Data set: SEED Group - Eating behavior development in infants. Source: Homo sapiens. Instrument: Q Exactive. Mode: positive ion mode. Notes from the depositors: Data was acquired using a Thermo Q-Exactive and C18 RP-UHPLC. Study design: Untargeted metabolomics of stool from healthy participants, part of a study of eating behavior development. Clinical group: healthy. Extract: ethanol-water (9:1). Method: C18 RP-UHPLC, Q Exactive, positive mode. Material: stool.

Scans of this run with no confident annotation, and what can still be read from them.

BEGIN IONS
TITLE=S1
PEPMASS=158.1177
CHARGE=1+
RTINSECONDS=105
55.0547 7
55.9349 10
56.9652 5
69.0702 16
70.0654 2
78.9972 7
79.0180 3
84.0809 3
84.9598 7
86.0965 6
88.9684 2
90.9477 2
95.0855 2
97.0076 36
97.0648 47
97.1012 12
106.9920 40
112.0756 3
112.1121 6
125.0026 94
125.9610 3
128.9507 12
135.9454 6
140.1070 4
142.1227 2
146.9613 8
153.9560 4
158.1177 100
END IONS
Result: Ion formula C8H16NO2+; adduct and structure open. A better scan would help confirm this. Some main peaks are unassigned, so the spectrum may be mixed.

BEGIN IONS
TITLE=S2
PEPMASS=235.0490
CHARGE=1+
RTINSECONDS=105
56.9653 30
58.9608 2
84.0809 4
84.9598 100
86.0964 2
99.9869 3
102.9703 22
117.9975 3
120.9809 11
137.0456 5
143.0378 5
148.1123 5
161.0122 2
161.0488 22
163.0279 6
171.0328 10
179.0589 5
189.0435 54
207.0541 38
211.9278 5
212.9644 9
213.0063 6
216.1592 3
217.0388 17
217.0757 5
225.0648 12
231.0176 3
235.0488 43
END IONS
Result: Likely calcium adduct ion: CaC7H15O6+.

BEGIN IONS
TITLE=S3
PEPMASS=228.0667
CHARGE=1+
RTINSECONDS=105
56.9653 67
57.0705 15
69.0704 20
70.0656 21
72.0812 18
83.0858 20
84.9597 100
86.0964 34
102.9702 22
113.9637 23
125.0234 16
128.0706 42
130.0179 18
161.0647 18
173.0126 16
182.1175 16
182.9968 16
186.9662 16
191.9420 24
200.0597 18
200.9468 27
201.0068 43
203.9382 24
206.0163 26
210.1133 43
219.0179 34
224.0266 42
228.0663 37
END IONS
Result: Ion formula C8H15NNaO3S+; adduct and structure open. Another ion of the same compound would help confirm this.

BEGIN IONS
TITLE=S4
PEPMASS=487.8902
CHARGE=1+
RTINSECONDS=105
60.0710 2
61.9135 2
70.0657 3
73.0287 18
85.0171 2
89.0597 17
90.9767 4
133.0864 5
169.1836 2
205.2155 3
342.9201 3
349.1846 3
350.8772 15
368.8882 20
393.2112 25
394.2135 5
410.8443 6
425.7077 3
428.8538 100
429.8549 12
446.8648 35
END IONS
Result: Reads as inorganic or metal-containing ion.

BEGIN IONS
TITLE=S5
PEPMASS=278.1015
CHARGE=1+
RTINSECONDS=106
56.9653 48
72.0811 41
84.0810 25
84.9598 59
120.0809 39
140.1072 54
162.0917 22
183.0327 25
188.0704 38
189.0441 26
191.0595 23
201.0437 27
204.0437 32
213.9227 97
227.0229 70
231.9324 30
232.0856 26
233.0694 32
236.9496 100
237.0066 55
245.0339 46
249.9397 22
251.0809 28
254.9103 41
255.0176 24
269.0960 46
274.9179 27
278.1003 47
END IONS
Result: By mass alone: 140.1072 C8H14NO+, 120.0809 C8H10N+, 84.0810 C5H10N+, 72.0811 C4H10N+. Commonly read as 120.0809 (phenylalanine immonium), 84.0810 (lysine or pipecolate immonium), though other structures fit.

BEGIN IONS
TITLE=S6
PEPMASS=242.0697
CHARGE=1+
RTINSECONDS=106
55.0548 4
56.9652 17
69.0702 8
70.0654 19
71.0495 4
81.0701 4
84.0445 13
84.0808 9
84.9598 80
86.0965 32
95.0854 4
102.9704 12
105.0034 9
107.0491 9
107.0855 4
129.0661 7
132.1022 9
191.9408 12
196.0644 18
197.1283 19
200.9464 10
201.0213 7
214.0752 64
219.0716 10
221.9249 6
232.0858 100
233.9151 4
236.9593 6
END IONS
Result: Losses from the precursor: CO to 214.0752, CH2O2 to 196.0644. By mass alone: 132.1022 C6H14NO2+, 129.0661 C5H9N2O2+, 86.0965 C5H12N+, 84.0808 C5H10N+, 84.0445 C4H6NO+, 70.0654 C4H8N+, 69.0702 C5H9+. Commonly read as 86.0965 (leucine or isoleucine immonium), 70.0654 (proline immonium), though other structures fit.

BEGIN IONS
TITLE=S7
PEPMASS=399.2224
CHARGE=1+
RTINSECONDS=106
55.0547 8 C4H7+
57.0705 10 C4H9+
70.0655 6
71.0859 15 C5H11+
73.0287 96 C3H5O2+
85.1015 10 C6H13+
86.0966 5
87.0441 7 C4H7O2+
89.0598 100 C4H9O2+
93.0701 4
96.0497 4
101.0596 5 C5H9O2+
101.0960 4 C6H13O+
111.0445 8 C6H7O2+
120.0433 4
129.0546 19 C6H9O3+
133.0859 50
147.0655 6 C6H11O4+
162.0512 4
177.0494 7
177.1116 8 C8H17O4+
187.1070 7
199.0726 5
232.0853 19
232.9292 4
259.7614 5
260.0804 21
END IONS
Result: Ion C17H35O10+, likely [M+H]+ of C17H34O10; structure open.
Structure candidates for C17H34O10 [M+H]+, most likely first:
  O=COCCOCCOCCOCCOCCOCCOCCOCCO (in silico): 0.17
  O=C(O)CCOCCOCCOCCOCCOCCOCCOCCO: 0.15
  none of these: 0.68

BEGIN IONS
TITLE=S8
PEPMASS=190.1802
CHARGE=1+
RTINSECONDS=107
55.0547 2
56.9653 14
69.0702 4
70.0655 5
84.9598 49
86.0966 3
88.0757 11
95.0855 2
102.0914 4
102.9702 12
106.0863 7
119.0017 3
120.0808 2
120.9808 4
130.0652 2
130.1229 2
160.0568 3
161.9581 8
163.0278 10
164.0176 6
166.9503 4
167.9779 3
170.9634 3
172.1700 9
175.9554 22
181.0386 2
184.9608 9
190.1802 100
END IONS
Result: Best ion formula, uncertain: C10H24NO2+.

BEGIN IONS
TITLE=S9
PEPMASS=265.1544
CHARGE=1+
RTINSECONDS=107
56.9653 6
57.0705 2
67.0546 4 C5H7+
69.0701 7 C5H9+
70.0654 5 C4H8N+
72.0811 13 C4H10N+
81.0699 5 C6H9+
83.0856 4 C6H11+
84.0809 5 C5H10N+
84.9599 9
86.0967 4 C5H12N+
87.0442 3
95.0855 5 C7H11+
97.1010 5 C7H13+
103.0389 7 C4H7O3+
118.0861 3
120.0808 100 C8H10N+
121.0841 6
122.0715 13
135.0027 9
158.1172 2
219.1486 3
243.0174 7
246.9327 2
247.1430 5 C14H19N2O2+
247.2419 5
249.0294 6
265.1561 26 precursor
END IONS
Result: [M+H]+ of C14H20N2O3; probably Phenylalanylvaline, CC(C)C(NC(=O)C(N)Cc1ccccc1)C(=O)O or a near isomer. Likely class: Carboxylic acids and derivatives.
Structure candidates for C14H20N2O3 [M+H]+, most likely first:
  Phenylalanylvaline, CC(C)C(NC(=O)C(N)Cc1ccccc1)C(=O)O: 0.82
  none of these: 0.18

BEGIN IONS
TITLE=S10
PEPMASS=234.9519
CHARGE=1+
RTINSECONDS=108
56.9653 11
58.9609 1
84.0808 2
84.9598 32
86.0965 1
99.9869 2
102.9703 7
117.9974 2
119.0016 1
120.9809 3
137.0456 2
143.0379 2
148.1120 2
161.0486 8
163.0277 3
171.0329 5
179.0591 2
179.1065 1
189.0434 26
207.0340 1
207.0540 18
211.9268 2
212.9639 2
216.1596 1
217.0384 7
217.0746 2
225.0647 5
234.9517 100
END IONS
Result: Unknown.

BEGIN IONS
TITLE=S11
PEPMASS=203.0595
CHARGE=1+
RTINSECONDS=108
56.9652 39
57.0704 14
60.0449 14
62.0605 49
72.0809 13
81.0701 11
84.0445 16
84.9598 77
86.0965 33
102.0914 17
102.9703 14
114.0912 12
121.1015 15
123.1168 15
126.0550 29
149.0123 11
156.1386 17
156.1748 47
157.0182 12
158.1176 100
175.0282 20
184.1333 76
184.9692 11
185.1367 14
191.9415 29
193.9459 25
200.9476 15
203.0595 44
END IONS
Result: Likely calcium adduct ion: CaC7H15O4+. A better scan would help confirm this.

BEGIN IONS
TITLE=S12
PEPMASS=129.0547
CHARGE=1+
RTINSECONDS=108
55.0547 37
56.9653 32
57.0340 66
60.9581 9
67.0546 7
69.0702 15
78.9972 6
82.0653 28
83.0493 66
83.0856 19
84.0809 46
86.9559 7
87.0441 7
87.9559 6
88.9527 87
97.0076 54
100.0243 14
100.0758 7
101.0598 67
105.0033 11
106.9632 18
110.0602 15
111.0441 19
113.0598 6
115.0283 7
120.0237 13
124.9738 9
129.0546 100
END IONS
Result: Losses from the precursor: H2O to 111.0441, CO to 101.0598, CH2O2 to 83.0493, C2H2O3 to 55.0547. By mass alone: 113.0598 C6H9O2+, 111.0441 C6H7O2+, 101.0598 C5H9O2+, 87.0441 C4H7O2+, 83.0493 C5H7O+, 69.0702 C5H9+, 67.0546 C5H7+, 57.0340 C3H5O+, 55.0547 C4H7+.

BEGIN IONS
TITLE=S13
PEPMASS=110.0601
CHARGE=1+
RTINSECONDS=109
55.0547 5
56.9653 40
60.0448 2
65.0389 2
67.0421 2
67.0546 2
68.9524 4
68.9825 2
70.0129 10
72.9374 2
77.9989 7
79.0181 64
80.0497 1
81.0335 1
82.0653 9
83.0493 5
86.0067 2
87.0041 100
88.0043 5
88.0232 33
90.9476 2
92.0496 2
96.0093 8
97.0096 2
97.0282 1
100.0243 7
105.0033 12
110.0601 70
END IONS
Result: Best ion formula, uncertain: C6H8NO+. May be an in-source fragment. Some main peaks are unassigned, so the spectrum may be mixed.

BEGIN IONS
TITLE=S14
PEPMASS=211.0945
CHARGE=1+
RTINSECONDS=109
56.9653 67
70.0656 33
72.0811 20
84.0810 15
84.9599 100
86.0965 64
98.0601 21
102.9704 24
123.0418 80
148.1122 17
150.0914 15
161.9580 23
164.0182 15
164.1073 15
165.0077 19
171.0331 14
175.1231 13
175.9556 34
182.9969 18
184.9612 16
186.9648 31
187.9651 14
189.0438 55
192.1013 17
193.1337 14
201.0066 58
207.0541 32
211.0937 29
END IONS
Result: By mass alone: 72.0811 C4H10N+, 70.0656 C4H8N+. Commonly read as 70.0656 (proline immonium), though other structures fit.

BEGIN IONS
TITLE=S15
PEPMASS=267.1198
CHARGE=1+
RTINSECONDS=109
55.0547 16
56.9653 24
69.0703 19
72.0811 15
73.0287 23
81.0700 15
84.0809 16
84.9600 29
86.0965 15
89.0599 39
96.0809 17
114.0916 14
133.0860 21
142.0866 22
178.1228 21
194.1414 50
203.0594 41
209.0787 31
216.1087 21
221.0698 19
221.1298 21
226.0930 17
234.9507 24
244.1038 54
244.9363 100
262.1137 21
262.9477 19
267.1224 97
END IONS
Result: By mass alone: 96.0809 C6H10N+, 89.0599 C4H9O2+, 86.0965 C5H12N+, 84.0809 C5H10N+, 81.0700 C6H9+, 73.0287 C3H5O2+, 72.0811 C4H10N+, 69.0703 C5H9+, 55.0547 C4H7+. Commonly read as 89.0599 (polyethylene glycol unit), 84.0809 (lysine or pipecolate immonium), though other structures fit.

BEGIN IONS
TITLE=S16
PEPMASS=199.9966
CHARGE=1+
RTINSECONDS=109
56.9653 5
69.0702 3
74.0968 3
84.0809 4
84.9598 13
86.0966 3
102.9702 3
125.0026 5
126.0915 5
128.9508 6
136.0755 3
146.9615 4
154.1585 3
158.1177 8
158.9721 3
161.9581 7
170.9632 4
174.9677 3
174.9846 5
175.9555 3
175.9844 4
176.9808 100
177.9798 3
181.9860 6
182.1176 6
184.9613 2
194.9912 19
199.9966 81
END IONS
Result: Reads as inorganic or metal-containing ion.

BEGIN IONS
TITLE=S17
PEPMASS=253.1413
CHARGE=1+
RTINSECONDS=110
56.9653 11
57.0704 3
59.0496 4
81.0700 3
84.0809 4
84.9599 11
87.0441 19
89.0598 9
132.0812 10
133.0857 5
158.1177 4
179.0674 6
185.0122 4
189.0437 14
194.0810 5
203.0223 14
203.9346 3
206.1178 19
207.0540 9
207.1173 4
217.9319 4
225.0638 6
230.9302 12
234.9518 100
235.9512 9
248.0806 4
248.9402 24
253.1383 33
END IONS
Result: By mass alone: 132.0812 C9H10N+, 89.0598 C4H9O2+, 87.0441 C4H7O2+.

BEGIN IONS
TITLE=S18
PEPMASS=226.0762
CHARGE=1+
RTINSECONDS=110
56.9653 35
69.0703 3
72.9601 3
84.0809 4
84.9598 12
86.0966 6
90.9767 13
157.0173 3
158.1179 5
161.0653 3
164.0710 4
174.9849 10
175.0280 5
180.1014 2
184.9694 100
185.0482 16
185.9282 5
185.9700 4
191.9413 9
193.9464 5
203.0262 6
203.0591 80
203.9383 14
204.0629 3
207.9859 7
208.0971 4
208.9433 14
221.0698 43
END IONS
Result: By mass alone: 86.0966 C5H12N+.

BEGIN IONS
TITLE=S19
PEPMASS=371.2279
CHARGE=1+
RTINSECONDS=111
59.0496 4
73.0287 3
87.0442 12 C4H7O2+
89.0598 100 C4H9O2+ (*CCOCCO)
95.0856 4 C7H11+
103.0390 56 C4H7O3+
103.0758 5 C5H11O2+
107.0702 3
109.1010 3
129.0544 3
131.0703 4 C6H11O3+
133.0859 55
147.0652 12 C6H11O4+
158.1172 3
177.1124 10 C8H17O4+ (*CCOCCOCCOCCO)
191.0911 3
204.9335 4
214.9166 3
232.9283 14
235.1179 3
250.9380 7
279.1440 8
309.1538 3
326.0222 7
327.2016 3
344.0324 10
352.8712 3
368.8867 3
END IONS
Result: [M+H]+ of C16H34O9, probably Octaethylene glycol, OCCOCCOCCOCCOCCOCCOCCOCCO. Likely class: Organooxygen compounds.
Structure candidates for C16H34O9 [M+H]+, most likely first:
  Octaethylene glycol, OCCOCCOCCOCCOCCOCCOCCOCCO: 0.86
  none of these: 0.14
